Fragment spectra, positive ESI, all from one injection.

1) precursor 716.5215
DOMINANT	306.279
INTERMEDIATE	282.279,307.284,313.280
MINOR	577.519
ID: [M+H]+ of C39H74NO8P; a weak lead is LNAPE 16:0/N-18:2, CCCCCC=CCC=CCCCCCCCC(=O)NCCOP(=O)(O)OCC(O)COC(=O)CCCCCCCCCCCCCCC or something close to it. Class: Glycerophospholipids. Estimated probability 0.69. Eluted at 478 s.
Peaks:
  282.279 = C18H36NO+
  306.279 = C20H36NO+
Structure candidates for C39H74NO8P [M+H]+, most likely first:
  LNAPE 16:0/N-18:2, CCCCCC=CCC=CCCCCCCCC(=O)NCCOP(=O)(O)OCC(O)COC(=O)CCCCCCCCCCCCCCC: 0.69
  CCCCCC=CCC=CCCCCCCCC(=O)NCCOP(=O)(O)OCC(COCCCCCCCCCCCCCC)OC(C)=O: 0.08
  CCCCCC=CCC=CCCCCCCCC(=O)NCCOP(=O)(O)OCC(COCCCCCCCCCCC(C)C)OC(=O)CC: 0.04
  something else: 0.19

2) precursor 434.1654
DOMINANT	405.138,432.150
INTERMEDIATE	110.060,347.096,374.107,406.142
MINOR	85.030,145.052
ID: Best ion formula, uncertain: C18H28NO11+. This scan alone may not settle the call. Eluted at 26 s.

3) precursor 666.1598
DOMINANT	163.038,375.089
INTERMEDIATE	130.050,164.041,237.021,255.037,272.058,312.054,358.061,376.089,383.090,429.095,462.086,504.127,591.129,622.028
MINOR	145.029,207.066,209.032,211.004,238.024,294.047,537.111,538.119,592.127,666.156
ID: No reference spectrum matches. No confident formula. Mass differences fit C2H5NO2 to 591.129. Eluted at 224 s.

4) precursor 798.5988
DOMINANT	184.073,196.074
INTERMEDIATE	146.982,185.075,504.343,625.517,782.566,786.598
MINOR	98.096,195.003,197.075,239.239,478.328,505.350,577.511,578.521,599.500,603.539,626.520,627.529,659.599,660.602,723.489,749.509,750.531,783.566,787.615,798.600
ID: Ion C45H85NO8P+, likely [M+H]+ of C45H84NO8P; structure open. Estimated probability 0.88. Eluted at 556 s.
Peaks:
  184.073 = C5H15NO4P+
  196.074 = C6H15NO4P+
  504.343 = C26H51NO6P+
  625.517 = C34H74O7P+ (C11H11NO lost)
  659.599 = C43H79O4+ (C2H6NO4P lost)
  798.600 = precursor

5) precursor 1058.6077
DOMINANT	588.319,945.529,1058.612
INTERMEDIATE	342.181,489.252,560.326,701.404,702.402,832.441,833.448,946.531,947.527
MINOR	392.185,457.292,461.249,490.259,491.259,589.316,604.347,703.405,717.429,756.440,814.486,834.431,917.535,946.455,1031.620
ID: Ion C56H84N9O9S+, likely [M+H]+ of C56H83N9O9S; structure open. Class: Carboxylic acids and derivatives. Estimated probability 0.90. Eluted at 445 s.
Peaks:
  833.448 = C49H61N4O8+
  1058.612 = precursor
Structure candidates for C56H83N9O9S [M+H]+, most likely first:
  Cyclolinopeptide B, CCC(C)C1NC(=O)C(C(C)C)NC(=O)C(Cc2ccccc2)NC(=O)C(Cc2ccccc2)NC(=O)C2CCCN2C(=O)C2CCCN2C(=O)C(C(C)CC)NC(=O)C(CC(C)C)NC(=O)C(CCSC)NC1=O: 0.47
  CCC(C)C1NC(=O)C(CCSC)NC(=O)C(C(C)CC)NC(=O)C(C(C)C)NC(=O)C(Cc2ccccc2)NC(=O)C(Cc2ccccc2)NC(=O)C2CCCN2C(=O)C2CCCN2C(=O)C(C(C)CC)NC1=O: 0.13
  something else: 0.40

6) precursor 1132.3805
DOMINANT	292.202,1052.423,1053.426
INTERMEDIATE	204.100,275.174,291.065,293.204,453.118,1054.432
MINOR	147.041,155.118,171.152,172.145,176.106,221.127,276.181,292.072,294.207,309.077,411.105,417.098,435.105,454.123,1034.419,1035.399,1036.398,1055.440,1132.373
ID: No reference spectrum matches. No confident formula. Mass differences fit SO3 to 1052.423. Eluted at 231 s.

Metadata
Source given for the study: food metagenome
MS platform: maXis
This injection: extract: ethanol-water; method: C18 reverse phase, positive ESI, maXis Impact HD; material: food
Dataset: GFOP - Food - Plate1-26;28
